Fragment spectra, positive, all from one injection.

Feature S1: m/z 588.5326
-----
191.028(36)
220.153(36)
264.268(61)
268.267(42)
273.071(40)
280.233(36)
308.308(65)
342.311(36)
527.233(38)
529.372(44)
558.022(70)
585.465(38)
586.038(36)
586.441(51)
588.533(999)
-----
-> Ion formula C36H71NNaO3+; adduct and structure open. Another ion of the same compound would help confirm this. tR 9.6 min.

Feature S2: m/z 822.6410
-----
264.272(29)
265.282(19)
559.519(76)
560.502(20)
588.537(32) (C38H70NO3+)
685.452(38)
822.643(999) (C46H89NNaO9+ precursor)
-----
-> Likely the lipid HexCer 40:1;O3 (C46H89NO9, [M+Na]+). Another ion of the same compound would help confirm this. tR 9.9 min.

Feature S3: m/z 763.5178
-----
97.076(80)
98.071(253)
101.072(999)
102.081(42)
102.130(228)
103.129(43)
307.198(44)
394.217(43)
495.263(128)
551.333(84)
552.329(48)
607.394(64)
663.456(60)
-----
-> Low-mass fragments fit 98.071 C4H8N3+, 97.076 C5H9N2+. tR 9.8 min.

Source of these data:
Species named by the depositors: Chordata
MS platform: maXis
Extract: methanol (100%)
Animal group: mammal
Material: feces (bile acid extract)
Health: no disease reported
Method: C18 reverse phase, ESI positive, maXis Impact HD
Project: TEST Bile Acids
Accession: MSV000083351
